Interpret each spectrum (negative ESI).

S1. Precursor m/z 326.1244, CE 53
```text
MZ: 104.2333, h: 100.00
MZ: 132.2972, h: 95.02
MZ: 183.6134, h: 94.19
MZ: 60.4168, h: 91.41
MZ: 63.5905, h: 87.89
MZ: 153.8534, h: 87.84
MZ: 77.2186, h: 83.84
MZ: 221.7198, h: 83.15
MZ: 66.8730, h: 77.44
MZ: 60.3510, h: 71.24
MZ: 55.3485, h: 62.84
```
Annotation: Tentative composition C15H20NO7-. This scan alone may not settle the call. Much of the strong signal is not assigned to this ion. It comes off at 362 s.

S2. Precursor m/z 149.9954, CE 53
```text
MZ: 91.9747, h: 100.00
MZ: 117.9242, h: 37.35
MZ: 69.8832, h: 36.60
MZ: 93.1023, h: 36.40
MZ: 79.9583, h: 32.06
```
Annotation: Likely inorganic or metal-containing ion. It comes off at 358 s.

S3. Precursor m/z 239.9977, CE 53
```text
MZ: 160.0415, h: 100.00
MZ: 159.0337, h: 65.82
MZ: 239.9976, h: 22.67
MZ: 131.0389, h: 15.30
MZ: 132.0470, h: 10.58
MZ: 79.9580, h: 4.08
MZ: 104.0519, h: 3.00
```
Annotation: Tentative composition C9H6NO5S-. It comes off at 348 s.
Peak assignments: 239.9976: precursor; 160.0415: C9H6NO2-; 159.0337: C9H5NO2-•; 131.0389: C8H5NO-•

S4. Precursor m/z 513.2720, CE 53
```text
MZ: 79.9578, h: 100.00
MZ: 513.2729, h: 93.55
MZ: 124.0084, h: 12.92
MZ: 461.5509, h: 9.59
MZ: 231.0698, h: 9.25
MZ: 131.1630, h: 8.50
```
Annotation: Likely formula C26H43NO7S ([M-H]-, ion C26H42NO7S-). What was isolated is the M+1 isotope of that ion. It comes off at 352 s.

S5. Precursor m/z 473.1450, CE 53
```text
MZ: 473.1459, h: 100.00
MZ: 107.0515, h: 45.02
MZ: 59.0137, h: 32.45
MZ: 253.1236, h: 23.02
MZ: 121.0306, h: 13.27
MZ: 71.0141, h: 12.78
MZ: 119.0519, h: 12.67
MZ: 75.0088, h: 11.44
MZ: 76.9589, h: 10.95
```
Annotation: Likely formula C24H26O10 ([M-H]-, ion C24H25O10-). It comes off at 359 s.
Peak assignments: 473.1459: precursor; 253.1236: C17H17O2-; 121.0306: C7H5O2-; 107.0515: C7H7O-; 75.0088: C2H3O3-; 71.0141: C3H3O2-; 59.0137: C2H3O2-
Candidates for C24H26O10 [M-H]-, with the chance of each: Enterolactone 3''-glucuronide, O=C1OCC(Cc2cccc(OC3OC(C(=O)O)C(O)C(O)C3O)c2)C1Cc1cccc(O)c1 (46%); Enterolactone 3'-glucuronide, O=C1OCC(Cc2cccc(O)c2)C1Cc1cccc(OC2OC(C(=O)O)C(O)C(O)C2O)c1 (21%); not listed (33%)

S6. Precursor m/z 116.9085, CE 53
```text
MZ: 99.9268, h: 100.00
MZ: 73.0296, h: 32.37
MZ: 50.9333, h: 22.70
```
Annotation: Likely inorganic or metal-containing ion. This scan alone may not settle the call. The spectrum may be mixed. It comes off at 362 s.

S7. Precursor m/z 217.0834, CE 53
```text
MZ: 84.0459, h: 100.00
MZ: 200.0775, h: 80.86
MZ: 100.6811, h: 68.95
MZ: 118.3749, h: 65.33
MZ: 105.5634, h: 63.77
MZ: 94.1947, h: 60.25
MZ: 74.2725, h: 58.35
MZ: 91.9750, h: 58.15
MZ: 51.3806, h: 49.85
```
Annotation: Tentative composition C8H13N2O5-. This scan alone may not settle the call. Much of the strong signal is not assigned to this ion. It comes off at 359 s.

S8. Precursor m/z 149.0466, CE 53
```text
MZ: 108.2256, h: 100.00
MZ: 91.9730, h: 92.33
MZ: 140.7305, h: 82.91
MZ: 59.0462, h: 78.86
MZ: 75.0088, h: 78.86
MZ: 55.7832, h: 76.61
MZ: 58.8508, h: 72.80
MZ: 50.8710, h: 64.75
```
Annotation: Tentative composition C6H5N4O-. Much of the strong signal is not assigned to this ion. It comes off at 352 s.

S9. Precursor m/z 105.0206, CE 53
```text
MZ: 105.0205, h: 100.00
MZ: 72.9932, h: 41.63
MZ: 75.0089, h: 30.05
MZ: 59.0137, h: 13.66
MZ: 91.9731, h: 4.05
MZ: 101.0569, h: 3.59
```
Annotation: Formula: undetermined. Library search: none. It comes off at 355 s.

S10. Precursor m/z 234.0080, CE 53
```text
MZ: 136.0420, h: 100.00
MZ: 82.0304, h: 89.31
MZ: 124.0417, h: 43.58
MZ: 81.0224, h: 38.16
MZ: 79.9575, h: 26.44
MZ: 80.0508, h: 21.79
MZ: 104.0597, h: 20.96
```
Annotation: Tentative composition C7H8NO6S-. This scan alone may not settle the call. It comes off at 362 s.
Peak assignments: 124.0417: C6H6NO2-; 82.0304: C4H4NO-; 81.0224: C4H3NO-•; 80.0508: C5H6N-

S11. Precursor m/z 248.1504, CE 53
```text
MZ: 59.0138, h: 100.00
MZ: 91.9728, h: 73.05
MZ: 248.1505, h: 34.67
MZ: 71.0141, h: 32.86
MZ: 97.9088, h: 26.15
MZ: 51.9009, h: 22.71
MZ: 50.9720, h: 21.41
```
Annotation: Formula: undetermined. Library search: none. It comes off at 362 s.

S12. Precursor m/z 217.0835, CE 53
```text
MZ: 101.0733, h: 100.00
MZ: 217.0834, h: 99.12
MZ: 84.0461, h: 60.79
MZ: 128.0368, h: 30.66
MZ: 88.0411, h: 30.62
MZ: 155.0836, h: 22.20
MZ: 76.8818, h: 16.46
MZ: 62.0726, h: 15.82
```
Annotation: Tentative composition C8H13N2O5-. Likely class: Carboxylic acids and derivatives. It comes off at 355 s.
Peak assignments: 217.0834: precursor; 155.0836: C7H11N2O2-; 101.0733: C4H9N2O-; 88.0411: C3H6NO2-; 84.0461: C4H6NO-

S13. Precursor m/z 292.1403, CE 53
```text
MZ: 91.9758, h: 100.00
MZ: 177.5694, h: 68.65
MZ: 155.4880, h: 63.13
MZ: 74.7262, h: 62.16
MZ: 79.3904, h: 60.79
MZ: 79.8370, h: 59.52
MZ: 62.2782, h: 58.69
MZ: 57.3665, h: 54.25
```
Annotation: Tentative composition C12H22NO7-. This scan alone may not settle the call. Much of the strong signal is not assigned to this ion. It comes off at 346 s.

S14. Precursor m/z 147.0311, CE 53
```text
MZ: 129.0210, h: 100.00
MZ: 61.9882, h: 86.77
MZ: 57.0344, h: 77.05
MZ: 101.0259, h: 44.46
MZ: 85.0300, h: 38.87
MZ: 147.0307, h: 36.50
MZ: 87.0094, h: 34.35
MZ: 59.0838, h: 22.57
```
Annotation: Precursor loses H2O to 129.0210, CH2O2 to 101.0259. Formula: undetermined. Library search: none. It comes off at 352 s.

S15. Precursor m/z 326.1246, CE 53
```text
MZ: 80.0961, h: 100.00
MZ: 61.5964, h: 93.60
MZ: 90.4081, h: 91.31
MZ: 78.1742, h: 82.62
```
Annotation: Tentative composition C15H20NO7-. This scan alone may not settle the call. Much of the strong signal is not assigned to this ion. It comes off at 349 s.

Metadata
Organism or sample type: Rattus norvegicus
Mass spectrometer: Thermo Q Exactive Orbitrap
Preparation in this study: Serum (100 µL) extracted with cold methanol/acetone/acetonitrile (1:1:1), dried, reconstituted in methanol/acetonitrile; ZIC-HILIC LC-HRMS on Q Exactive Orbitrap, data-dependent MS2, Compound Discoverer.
Sample metadata: material: serum; treatment: vehicle (saline); time: 3 weeks treatment; health: chronic social isolation (depression model); chromatography: HILIC; SeQuant ZIC-HILIC (150 x 2.1mm,5um)
Project: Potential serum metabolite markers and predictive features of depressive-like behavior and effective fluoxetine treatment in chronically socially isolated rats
